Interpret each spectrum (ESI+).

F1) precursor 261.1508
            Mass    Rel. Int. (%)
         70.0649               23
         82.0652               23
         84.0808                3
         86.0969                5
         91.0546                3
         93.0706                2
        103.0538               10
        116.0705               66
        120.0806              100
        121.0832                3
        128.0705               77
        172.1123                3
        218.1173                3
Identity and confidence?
Formula: undetermined. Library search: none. Elutes at 4.1 min.

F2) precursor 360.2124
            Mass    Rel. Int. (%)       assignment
         70.0648               11         C4H8N+
         72.0806              100        C4H10N+
         73.0839                6
         82.0648                8         C5H8N+
         84.0441               28        C4H6NO+
         84.0811               13        C5H10N+
         86.0964               85        C5H12N+
        102.0548               19       C4H8NO2+
        110.0706               11        C5H8N3+
        116.0706                8      C5H10NO2+
        120.0823                5
        129.1024                8      C6H13N2O+
        132.1016               18      C6H14NO2+
        140.1070               13       C8H14NO+
        173.1283                7     C8H17N2O2+
        183.1126                8     C9H15N2O2+
        197.1287               11    C10H17N2O2+
        201.1236               35     C9H17N2O3+
        228.1348                8    C10H18N3O3+
        229.1186               80    C10H17N2O4+
        230.1204                8
        231.1710               29    C11H23N2O3+
        243.1334               17    C11H19N2O4+
        261.1442               10    C11H21N2O5+
        360.2135               27 C16H30N3O6+ (precursor)
Which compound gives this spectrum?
C16H30N3O6+; most likely C16H29N3O6 as [M+H]+. No structure assigned. Elutes at 4.3 min.
Chance of each structure for C16H29N3O6 [M+H]+: Val-Glu-Ile, CCC(C)C(NC(=O)C(CCC(=O)O)NC(=O)C(N)C(C)C)C(=O)O: 7% | Glu-Val-Ile, CCC(C)C(NC(=O)C(NC(=O)C(N)CCC(=O)O)C(C)C)C(=O)O: 3% | not listed: 90%

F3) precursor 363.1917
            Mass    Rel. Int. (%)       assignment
         70.0642                7         C4H8N+
         72.0798               11        C4H10N+
         82.0648                5         C5H8N+
         84.0448                7        C4H6NO+
         84.0800                7        C5H10N+
         86.0963               17        C5H12N+
        101.0228                5        C4H5O3+
        110.0710                4
        112.0400               11       C5H6NO2+
        120.0801                7        C8H10N+
        140.0703               26      C7H10NO2+
        158.0811              100      C7H12NO3+
        159.0845                7
        227.1399               29    C11H19N2O3+
        363.1911               47 C19H27N2O5+ (precursor)
Identity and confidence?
C19H27N2O5+; most likely C19H26N2O5 as [M+H]+. No structure assigned. Elutes at 4.0 min.

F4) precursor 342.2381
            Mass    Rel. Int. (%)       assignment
         70.0648               11         C4H8N+
         72.0804                5        C4H10N+
         86.0964              100        C5H12N+
         87.0994                4
        110.0706                4        C5H8N3+
        116.0705               73      C5H10NO2+
        117.0739                4
        185.1647                7     C10H21N2O+
        199.1802               47     C11H23N2O+
        200.1843                4
        213.1602                9    C11H21N2O2+
        227.1755               45    C12H23N2O2+
        228.1790                6
        229.1534                4
        244.1642                3
Best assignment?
[M+H]+ of C17H31N3O4; a weak lead is Ile-Ile-Pro, CCC(C)C(N)C(=O)NC(C(=O)N1CCCC1C(=O)O)C(C)CC or something close to it. Likely class: Carboxylic acids and derivatives. Elutes at 4.4 min.
Chance of each structure for C17H31N3O4 [M+H]+: Ile-Ile-Pro, CCC(C)C(N)C(=O)NC(C(=O)N1CCCC1C(=O)O)C(C)CC: 25% | Ile-Leu-Pro, CCC(C)C(N)C(=O)NC(CC(C)C)C(=O)N1CCCC1C(=O)O: 8% | Leu-Ile-Pro, CCC(C)C(NC(=O)C(N)CC(C)C)C(=O)N1CCCC1C(=O)O: 5% | Leu-Leu-Pro, CC(C)CC(N)C(=O)NC(CC(C)C)C(=O)N1CCCC1C(=O)O: 5% | not listed: 57%

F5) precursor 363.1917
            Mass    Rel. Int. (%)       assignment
         70.0646                9         C4H8N+
         72.0805                9        C4H10N+
         82.0654                5         C5H8N+
         84.0437                5        C4H6NO+
         84.0807                6        C5H10N+
         86.0965               23        C5H12N+
        112.0397               13       C5H6NO2+
        120.0800                6        C8H10N+
        140.0710               25      C7H10NO2+
        140.1066                7       C8H14NO+
        158.0812              100      C7H12NO3+
        159.0832                7
        227.1389               25    C11H19N2O3+
        363.1920               44 C19H27N2O5+ (precursor)
Identity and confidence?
C19H27N2O5+; most likely C19H26N2O5 as [M+H]+. No structure assigned. Elutes at 4.0 min.

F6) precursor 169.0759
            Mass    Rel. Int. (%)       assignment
        115.0543               17          C9H7+
        142.0655                5        C10H8N+
        169.0758              100 C11H9N2+ (precursor)
Annotation?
Tentatively Norharman, c1ccc2c(c1)[nH]c1cnccc12 (C11H8N2, [M+H]+). Likely class: Indoles and derivatives. Elutes at 4.4 min.
Chance of each structure for C11H8N2 [M+H]+: Norharman, c1ccc2c(c1)[nH]c1cnccc12: 54% | 5-Carboline, c1ccc2c(c1)[nH]c1ccncc12: 4% | not listed: 42%

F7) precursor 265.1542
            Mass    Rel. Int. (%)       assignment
         70.0649               17         C4H8N+
         72.0808               15        C4H10N+
         82.0652               18         C5H8N+
         86.0967                4
         91.0536                3
        103.0545               13          C8H7+
        107.0488               10         C7H7O+
        116.0706               61      C5H10NO2+
        117.0735                7
        120.0806              100        C8H10N+
        121.0841               12
        128.0705               59      C6H10NO2+
        129.0727                4
        134.0602                6        C8H8NO+
        166.0865                5      C9H12NO2+
        172.1127                3
        202.1218                5      C13H16NO+
        218.1164                3
        220.1335               25     C13H18NO2+
        221.1367                4
        263.1391               18
Which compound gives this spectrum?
C14H21N2O3+; most likely C14H20N2O3 as [M+H]+. No structure assigned. Likely class: Carboxylic acids and derivatives. Elutes at 2.6 min.

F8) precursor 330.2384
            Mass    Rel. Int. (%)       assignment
         70.0648               11         C4H8N+
         72.0806               90        C4H10N+
         74.0598                5        C3H8NO+
         84.0808               16        C5H10N+
         86.0964              100        C5H12N+
         87.1002                6
         96.0804                7        C6H10N+
        110.0717               11        C5H8N3+
        116.0698               10      C5H10NO2+
        120.0809                8        C8H10N+
        128.0710                7      C6H10NO2+
        129.1020               12      C6H13N2O+
        132.1019                8      C6H14NO2+
        136.0755               17       C8H10NO+
        171.1489               35      C9H19N2O+
        173.1283               10     C8H17N2O2+
        185.1644               40     C10H21N2O+
        198.1491                6     C11H20NO2+
        199.1437               50    C10H19N2O2+
        201.1235               13     C9H17N2O3+
        213.1593               41    C11H21N2O2+
        214.1640                6
        217.1558                8
        231.1709               10    C11H23N2O3+
Annotation?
C16H32N3O4+; most likely C16H31N3O4 as [M+H]+. No structure assigned. Elutes at 4.5 min.
Chance of each structure for C16H31N3O4 [M+H]+: Leu-Val-Val, CC(C)CC(N)C(=O)NC(C(=O)NC(C(=O)O)C(C)C)C(C)C: 11% | Ile-Val-Val, CCC(C)C(N)C(=O)NC(C(=O)NC(C(=O)O)C(C)C)C(C)C: 5% | Val-Ile-Val, CCC(C)C(NC(=O)C(N)C(C)C)C(=O)NC(C(=O)O)C(C)C: 5% | Val-Leu-Val, CC(C)CC(NC(=O)C(N)C(C)C)C(=O)NC(C(=O)O)C(C)C: 3% | not listed: 76%

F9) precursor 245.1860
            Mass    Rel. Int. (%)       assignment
         70.0657               14         C4H8N+
         84.0807                6        C5H10N+
         86.0963              100        C5H12N+
         87.0996                5
         91.0535                4          C7H7+
        103.0543                7          C8H7+
        120.0808               10        C8H10N+
        130.0854               11      C6H12NO2+
        132.1014                7      C6H14NO2+
        154.0736                7
        245.1870               12 C12H25N2O3+ (precursor)
Which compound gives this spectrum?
[M+H]+ of C12H24N2O3; a weak lead is H-Leu-Ile-OH, CCC(C)C(NC(=O)C(N)CC(C)C)C(=O)O or something close to it. Likely class: Carboxylic acids and derivatives. Elutes at 4.1 min.

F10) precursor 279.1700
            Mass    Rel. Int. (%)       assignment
         70.0648                4         C4H8N+
         72.0813                2
         84.0804                8        C5H10N+
         86.0964               42        C5H12N+
         91.0537                3
        103.0544                6          C8H7+
        110.0707                3
        120.0807              100        C8H10N+
        121.0836                9
        129.1025                5      C6H13N2O+
        132.1021                3
        166.0859                4
        279.1704               10 C15H23N2O3+ (precursor)
What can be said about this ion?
[M+H]+ of C15H22N2O3; a weak lead is H-Phe-Leu-OH, CC(C)CC(NC(=O)C(N)Cc1ccccc1)C(=O)O or something close to it. Likely class: Carboxylic acids and derivatives. Elutes at 4.4 min.

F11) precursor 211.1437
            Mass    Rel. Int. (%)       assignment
         70.0652               20         C4H8N+
         86.0965               12        C5H12N+
         98.0608                5        C5H8NO+
        109.0760               13        C6H9N2+
        114.0913                3       C6H12NO+
        138.1287                5
        151.1232               25       C9H15N2+
        154.0739               10    C7H10N2O2+•
        167.0616                6
        183.1487                6     C10H19N2O+
        185.0712                5
        193.1340                6     C11H17N2O+
        211.1443              100 C11H19N2O2+ (precursor)
What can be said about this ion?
[M+H]+ of C11H18N2O2; a weak lead is Cyclo(proline-leucine), CC(C)CC1NC(=O)C2CCCN2C1=O or something close to it. Likely class: Carboxylic acids and derivatives. Elutes at 4.3 min.
Chance of each structure for C11H18N2O2 [M+H]+: Cyclo(proline-leucine), CC(C)CC1NC(=O)C2CCCN2C1=O: 57% | CC(C)CC1C(=O)NC2CCCN2C1=O: 4% | CCCCC1NC(=O)C2CCCN2C1=O: 4% | not listed: 35%

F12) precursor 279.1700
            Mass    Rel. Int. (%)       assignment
         84.0804                6        C5H10N+
         86.0966               45        C5H12N+
        103.0541                5          C8H7+
        120.0809              100        C8H10N+
        121.0835                8
        279.1703               14 C15H23N2O3+ (precursor)
Annotation?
[M+H]+ of C15H22N2O3; a weak lead is H-Phe-Leu-OH, CC(C)CC(NC(=O)C(N)Cc1ccccc1)C(=O)O or something close to it. Likely class: Carboxylic acids and derivatives. Elutes at 4.2 min.

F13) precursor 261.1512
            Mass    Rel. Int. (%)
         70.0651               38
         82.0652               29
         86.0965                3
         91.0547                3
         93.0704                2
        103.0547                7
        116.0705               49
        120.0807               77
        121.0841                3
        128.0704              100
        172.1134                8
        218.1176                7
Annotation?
Formula: undetermined. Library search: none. Elutes at 3.9 min.

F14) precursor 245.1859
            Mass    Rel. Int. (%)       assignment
         84.0444                6        C4H6NO+
         84.0797                5        C5H10N+
         86.0964              100        C5H12N+
         87.0993                6
        132.1025               10      C6H14NO2+
        245.1861               14 C12H25N2O3+ (precursor)
Identity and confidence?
Likely H-Ile-Leu-OH, CCC(C)C(N)C(=O)NC(CC(C)C)C(=O)O or a close isomer (C12H24N2O3, [M+H]+). Likely class: Carboxylic acids and derivatives. Elutes at 3.5 min.
Chance of each structure for C12H24N2O3 [M+H]+: Leucylleucine, CC(C)CC(N)C(=O)NC(CC(C)C)C(=O)O: 30% | H-Leu-Ile-OH, CCC(C)C(NC(=O)C(N)CC(C)C)C(=O)O: 8% | H-Ile-Leu-OH, CCC(C)C(N)C(=O)NC(CC(C)C)C(=O)O: 6% | Isoleucylisoleucine, CCC(C)C(N)C(=O)NC(C(=O)O)C(C)CC: 4% | not listed: 52%

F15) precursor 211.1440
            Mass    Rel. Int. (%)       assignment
         70.0649               20         C4H8N+
         86.0965               13        C5H12N+
         98.0596                5        C5H8NO+
        109.0762               18        C6H9N2+
        114.0909                6       C6H12NO+
        138.1279                7        C9H16N+
        151.1229               22       C9H15N2+
        154.0750               13
        167.0603                6
        183.1489                9     C10H19N2O+
        185.0715                6
        193.1337                7     C11H17N2O+
        211.1441              100 C11H19N2O2+ (precursor)
What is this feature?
[M+H]+ of C11H18N2O2; a weak lead is Cyclo(proline-leucine), CC(C)CC1NC(=O)C2CCCN2C1=O or something close to it. Likely class: Carboxylic acids and derivatives. Elutes at 4.3 min.
Chance of each structure for C11H18N2O2 [M+H]+: Cyclo(proline-leucine), CC(C)CC1NC(=O)C2CCCN2C1=O: 57% | CC(C)CC1C(=O)NC2CCCN2C1=O: 4% | CCCCC1NC(=O)C2CCCN2C1=O: 4% | not listed: 35%

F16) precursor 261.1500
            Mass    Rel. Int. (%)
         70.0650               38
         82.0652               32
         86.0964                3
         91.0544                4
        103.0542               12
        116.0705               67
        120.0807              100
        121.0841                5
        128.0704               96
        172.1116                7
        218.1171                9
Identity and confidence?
Fragments with one fitting formula: 103.0542 C8H7+. Formula: undetermined. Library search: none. Elutes at 3.8 min.

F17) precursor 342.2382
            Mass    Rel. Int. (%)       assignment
         70.0650               15         C4H8N+
         72.0808                5        C4H10N+
         84.0807                6        C5H10N+
         86.0963              100        C5H12N+
         87.0994                5
        110.0714                5        C5H8N3+
        116.0705               81      C5H10NO2+
        117.0729                4
        120.0795                5
        129.1023                4      C6H13N2O+
        185.1641               11     C10H21N2O+
        199.1807               48     C11H23N2O+
        200.1836                6
        213.1611                9
        227.1751               46    C12H23N2O2+
        228.1795                6
        229.1543                5    C11H21N2O3+
Identity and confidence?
[M+H]+ of C17H31N3O4; a weak lead is Ile-Ile-Pro, CCC(C)C(N)C(=O)NC(C(=O)N1CCCC1C(=O)O)C(C)CC or something close to it. Likely class: Carboxylic acids and derivatives. Elutes at 4.4 min.
Chance of each structure for C17H31N3O4 [M+H]+: Ile-Ile-Pro, CCC(C)C(N)C(=O)NC(C(=O)N1CCCC1C(=O)O)C(C)CC: 25% | Ile-Leu-Pro, CCC(C)C(N)C(=O)NC(CC(C)C)C(=O)N1CCCC1C(=O)O: 8% | Leu-Ile-Pro, CCC(C)C(NC(=O)C(N)CC(C)C)C(=O)N1CCCC1C(=O)O: 5% | Leu-Leu-Pro, CC(C)CC(N)C(=O)NC(CC(C)C)C(=O)N1CCCC1C(=O)O: 5% | not listed: 57%

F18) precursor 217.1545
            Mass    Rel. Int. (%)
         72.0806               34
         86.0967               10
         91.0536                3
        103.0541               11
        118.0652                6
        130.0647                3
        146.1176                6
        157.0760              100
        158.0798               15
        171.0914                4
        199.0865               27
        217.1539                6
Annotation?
Best ion formula, uncertain: C10H21N2O3+. The call may need more than this one scan. Elutes at 2.6 min.

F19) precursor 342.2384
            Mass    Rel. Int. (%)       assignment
         69.0697                3
         70.0647               10         C4H8N+
         72.0807                4        C4H10N+
         84.0806                4        C5H10N+
         86.0964              100        C5H12N+
         87.1000                4
        116.0708               63      C5H10NO2+
        120.0644                3
        128.0705                3
        129.1018                4      C6H13N2O+
        185.1654                5     C10H21N2O+
        199.1807               41     C11H23N2O+
        200.1846                7
        213.1610                5
        227.1757               43    C12H23N2O2+
        228.1780                4
        229.1556                4
Which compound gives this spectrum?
[M+H]+ of C17H31N3O4; a weak lead is Ile-Ile-Pro, CCC(C)C(N)C(=O)NC(C(=O)N1CCCC1C(=O)O)C(C)CC or something close to it. Likely class: Carboxylic acids and derivatives. Elutes at 4.4 min.
Chance of each structure for C17H31N3O4 [M+H]+: Ile-Ile-Pro, CCC(C)C(N)C(=O)NC(C(=O)N1CCCC1C(=O)O)C(C)CC: 25% | Ile-Leu-Pro, CCC(C)C(N)C(=O)NC(CC(C)C)C(=O)N1CCCC1C(=O)O: 8% | Leu-Ile-Pro, CCC(C)C(NC(=O)C(N)CC(C)C)C(=O)N1CCCC1C(=O)O: 5% | Leu-Leu-Pro, CC(C)CC(N)C(=O)NC(CC(C)C)C(=O)N1CCCC1C(=O)O: 5% | not listed: 57%

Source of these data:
Species: Pseudoalteromonas
Acquired on: impact II
Sample: extract: fresh (wet) material; material: bacterial culture from coral isolate
